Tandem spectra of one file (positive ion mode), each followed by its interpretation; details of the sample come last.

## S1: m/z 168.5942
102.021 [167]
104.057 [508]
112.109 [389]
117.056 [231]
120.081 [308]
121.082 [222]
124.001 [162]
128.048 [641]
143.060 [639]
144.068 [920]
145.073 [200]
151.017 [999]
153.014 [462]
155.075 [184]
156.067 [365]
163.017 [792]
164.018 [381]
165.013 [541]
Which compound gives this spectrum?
Not annotated. It comes off at 37 s.

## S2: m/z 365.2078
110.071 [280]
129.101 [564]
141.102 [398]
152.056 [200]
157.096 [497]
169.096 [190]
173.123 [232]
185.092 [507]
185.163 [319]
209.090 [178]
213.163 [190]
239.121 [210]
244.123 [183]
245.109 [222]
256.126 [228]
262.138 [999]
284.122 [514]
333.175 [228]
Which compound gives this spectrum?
Not annotated. It comes off at 37 s.

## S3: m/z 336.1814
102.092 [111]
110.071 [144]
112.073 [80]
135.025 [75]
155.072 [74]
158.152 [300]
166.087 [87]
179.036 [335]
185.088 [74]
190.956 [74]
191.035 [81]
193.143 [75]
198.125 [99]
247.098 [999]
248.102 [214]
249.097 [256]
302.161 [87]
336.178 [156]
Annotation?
[M+H]+ of C18H26ClN3O; best candidate, uncertain: Hydroxychloroquine, CCN(CCO)CCCC(C)Nc1ccnc2cc(Cl)ccc12. Class: Quinolines and derivatives. Estimated probability 0.58. It comes off at 42 s.
Ranked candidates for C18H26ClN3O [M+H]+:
  Hydroxychloroquine, CCN(CCO)CCCC(C)Nc1ccnc2cc(Cl)ccc12 (0.58)
  CCN(CCO)CCCC(C)Nc1ccnc2ccc(Cl)cc12 (0.04)
  none of these (0.38)
Peaks:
  m/z 102.092 C5H12NO+
  m/z 110.071 C5H8N3+
  m/z 179.036 C9H8ClN2+
  m/z 191.035 C10H8ClN2+
  m/z 247.098 C14H16ClN2+ loss of C4H11NO

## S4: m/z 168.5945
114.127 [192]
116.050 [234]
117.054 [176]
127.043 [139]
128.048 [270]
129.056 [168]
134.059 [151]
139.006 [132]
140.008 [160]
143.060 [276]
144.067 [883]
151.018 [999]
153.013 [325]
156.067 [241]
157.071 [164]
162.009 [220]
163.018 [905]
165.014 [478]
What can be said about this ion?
No annotation. It comes off at 69 s.

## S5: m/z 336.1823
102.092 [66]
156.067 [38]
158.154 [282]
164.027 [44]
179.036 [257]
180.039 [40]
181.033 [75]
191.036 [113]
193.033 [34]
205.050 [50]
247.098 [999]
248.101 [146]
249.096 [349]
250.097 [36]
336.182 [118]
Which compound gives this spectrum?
[M+H]+ of C18H26ClN3O; best candidate, uncertain: Hydroxychloroquine, CCN(CCO)CCCC(C)Nc1ccnc2cc(Cl)ccc12. Class: Quinolines and derivatives. Estimated probability 0.65. It comes off at 84 s.
Ranked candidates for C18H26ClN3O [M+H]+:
  Hydroxychloroquine, CCN(CCO)CCCC(C)Nc1ccnc2cc(Cl)ccc12 (0.65)
  none of these (0.35)
Peaks:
  m/z 102.092 C5H12NO+
  m/z 158.154 C9H20NO+
  m/z 179.036 C9H8ClN2+
  m/z 191.036 C10H8ClN2+
  m/z 247.098 C14H16ClN2+ loss of C4H11NO
  m/z 336.182 C18H27ClN3O+ (precursor)

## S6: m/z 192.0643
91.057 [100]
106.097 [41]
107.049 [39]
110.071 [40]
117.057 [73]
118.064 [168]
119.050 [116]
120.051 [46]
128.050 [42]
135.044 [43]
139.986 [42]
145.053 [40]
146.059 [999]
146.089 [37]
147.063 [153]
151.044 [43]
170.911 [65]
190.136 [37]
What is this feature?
[M+H]+ of C10H9NO3; probably 5-hydroxyindole-3-acetic acid, O=C(O)Cc1c[nH]c2ccc(O)cc12 or a near isomer. Class: Indoles and derivatives. Estimated probability 0.78. It comes off at 103 s.
Ranked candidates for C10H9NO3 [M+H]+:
  5-hydroxyindole-3-acetic acid, O=C(O)Cc1c[nH]c2ccc(O)cc12 (0.48)
  none of these (0.52)
Peaks:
  m/z 118.064 C8H8N+ loss of C2H2O3
  m/z 119.050 C8H7O+ loss of C2H3NO2
  m/z 128.050 C9H6N+ loss of CH2O2 + H2O
  m/z 135.044 C8H7O2+ loss of C2H3NO
  m/z 146.059 C9H8NO+ loss of CH2O2

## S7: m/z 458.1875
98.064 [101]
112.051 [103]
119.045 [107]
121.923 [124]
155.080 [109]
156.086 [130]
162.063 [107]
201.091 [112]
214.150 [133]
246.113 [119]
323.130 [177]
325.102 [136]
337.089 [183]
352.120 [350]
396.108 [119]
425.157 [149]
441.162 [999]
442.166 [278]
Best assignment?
Mass differences fit NH3 to 441.162. Candidate ion formulas, none certain: C21H29N3NaO7+ 0.21. It comes off at 114 s.

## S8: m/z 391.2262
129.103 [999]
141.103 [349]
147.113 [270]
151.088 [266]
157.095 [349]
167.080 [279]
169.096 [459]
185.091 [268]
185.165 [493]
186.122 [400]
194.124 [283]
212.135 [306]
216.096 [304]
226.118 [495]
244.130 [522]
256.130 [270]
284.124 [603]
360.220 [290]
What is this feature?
Fragments with one fitting formula: 129.103 C6H13N2O+. It comes off at 133 s.

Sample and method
Organism: Homo sapiens
Instrument: maXis
Run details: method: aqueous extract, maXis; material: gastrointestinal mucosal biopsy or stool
Title: Human dataset
